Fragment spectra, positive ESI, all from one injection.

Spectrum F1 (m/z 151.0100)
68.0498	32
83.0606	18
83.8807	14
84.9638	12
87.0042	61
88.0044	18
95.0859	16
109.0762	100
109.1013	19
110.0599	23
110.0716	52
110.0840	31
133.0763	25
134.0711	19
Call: Unknown. Eluted at 8.1 min.

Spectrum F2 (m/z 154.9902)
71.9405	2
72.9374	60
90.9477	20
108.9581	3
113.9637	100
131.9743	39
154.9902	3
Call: Likely inorganic or metal-containing ion. Confidence 0.80. Eluted at 8.1 min.

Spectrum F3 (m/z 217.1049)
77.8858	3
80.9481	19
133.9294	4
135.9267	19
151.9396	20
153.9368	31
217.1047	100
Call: Likely inorganic or metal-containing ion. Confidence 0.80. Eluted at 8.1 min.

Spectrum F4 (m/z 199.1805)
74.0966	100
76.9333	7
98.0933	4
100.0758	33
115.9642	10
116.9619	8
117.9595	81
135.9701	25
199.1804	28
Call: Likely formula C11H22N2O ([M+H]+, ion C11H23N2O+). Likely class: Organic carbonic acids and derivatives. Confidence 0.77. Eluted at 8.2 min.
Chance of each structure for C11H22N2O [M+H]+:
  0.49 3-cyclohexyl-1,1-diethylurea, CCN(CC)C(=O)NC1CCCCC1
  0.51 other
Assigned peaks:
  74.0966 = C4H12N+
  100.0758 = C5H10NO+ loss of C6H13N
  199.1804 = precursor

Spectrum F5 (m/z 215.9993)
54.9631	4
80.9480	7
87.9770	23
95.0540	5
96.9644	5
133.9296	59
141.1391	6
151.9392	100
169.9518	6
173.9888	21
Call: Likely inorganic or metal-containing ion. Confidence 0.80. Eluted at 8.2 min.

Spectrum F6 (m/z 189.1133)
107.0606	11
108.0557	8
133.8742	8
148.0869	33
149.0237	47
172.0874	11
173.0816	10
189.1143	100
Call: The ion is C10H13N4+. Confidence 0.92. Eluted at 8.2 min.
Assigned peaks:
  107.0606 = C6H7N2+ loss of C4H6N2
  108.0557 = C5H6N3+ loss of C5H7N
  148.0869 = C8H10N3+ loss of C2H3N
  172.0874 = C10H10N3+ loss of NH3
  173.0816 = C9H9N4+ loss of CH4
  189.1143 = precursor

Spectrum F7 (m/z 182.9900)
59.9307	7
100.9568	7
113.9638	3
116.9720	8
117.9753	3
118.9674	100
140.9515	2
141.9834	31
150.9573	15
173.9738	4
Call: Likely inorganic or metal-containing ion. Confidence 0.80. Eluted at 8.2 min.

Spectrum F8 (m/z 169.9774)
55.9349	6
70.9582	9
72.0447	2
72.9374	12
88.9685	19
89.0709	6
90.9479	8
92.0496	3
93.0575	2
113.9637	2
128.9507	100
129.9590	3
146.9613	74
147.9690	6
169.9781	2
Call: Likely inorganic or metal-containing ion. Confidence 0.80. Eluted at 8.2 min.

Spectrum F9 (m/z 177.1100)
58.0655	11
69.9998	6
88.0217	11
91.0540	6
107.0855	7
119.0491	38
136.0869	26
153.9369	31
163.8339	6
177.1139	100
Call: Fragments with one fitting formula: 58.0655 C3H8N+. Eluted at 8.2 min.

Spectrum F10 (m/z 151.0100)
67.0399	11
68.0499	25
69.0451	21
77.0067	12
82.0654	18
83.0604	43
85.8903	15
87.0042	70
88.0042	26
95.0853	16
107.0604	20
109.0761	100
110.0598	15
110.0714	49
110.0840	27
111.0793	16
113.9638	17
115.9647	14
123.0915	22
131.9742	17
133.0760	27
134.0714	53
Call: Not annotated. Eluted at 8.3 min.

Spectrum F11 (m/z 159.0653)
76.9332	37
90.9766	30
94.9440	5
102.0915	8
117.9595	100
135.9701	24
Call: Likely inorganic or metal-containing ion. Confidence 0.80. Eluted at 8.3 min.

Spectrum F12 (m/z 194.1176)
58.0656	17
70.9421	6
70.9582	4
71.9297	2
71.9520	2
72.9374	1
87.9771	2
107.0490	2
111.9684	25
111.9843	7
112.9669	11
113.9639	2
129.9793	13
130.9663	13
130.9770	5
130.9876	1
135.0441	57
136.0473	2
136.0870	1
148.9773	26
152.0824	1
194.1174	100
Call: Likely formula C11H16NO2 ([M]+, ion C11H16NO2+). Eluted at 8.4 min.

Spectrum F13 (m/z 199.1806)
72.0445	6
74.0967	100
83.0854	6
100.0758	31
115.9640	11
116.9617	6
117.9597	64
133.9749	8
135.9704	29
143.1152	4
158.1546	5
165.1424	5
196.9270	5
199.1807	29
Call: Likely formula C11H22N2O ([M+H]+, ion C11H23N2O+). Confidence 0.76. Eluted at 8.4 min.
Chance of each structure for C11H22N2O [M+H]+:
  0.49 3-cyclohexyl-1,1-diethylurea, CCN(CC)C(=O)NC1CCCCC1
  0.51 other
Assigned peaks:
  72.0445 = C3H6NO+
  74.0967 = C4H12N+
  83.0854 = C6H11+
  100.0758 = C5H10NO+ loss of C6H13N
  158.1546 = C9H20NO+ loss of C2H3N
  199.1807 = precursor

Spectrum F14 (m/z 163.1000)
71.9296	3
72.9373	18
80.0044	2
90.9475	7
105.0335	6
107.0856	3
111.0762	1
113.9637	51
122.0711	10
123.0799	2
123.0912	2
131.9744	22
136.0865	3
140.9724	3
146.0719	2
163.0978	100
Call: Fragments with one fitting formula: 107.0856 C8H11+. Eluted at 8.4 min.

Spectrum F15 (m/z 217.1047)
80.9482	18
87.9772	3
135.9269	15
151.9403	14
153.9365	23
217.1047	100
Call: Likely inorganic or metal-containing ion. Confidence 0.80. Eluted at 8.5 min.

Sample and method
Organism or sample type: Rattus
Mass spectrometer: Q Exactive
Preparation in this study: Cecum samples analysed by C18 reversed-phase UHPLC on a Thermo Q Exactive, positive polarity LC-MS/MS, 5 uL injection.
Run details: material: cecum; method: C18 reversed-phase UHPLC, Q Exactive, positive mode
Dataset: SEED - Rat Cecum
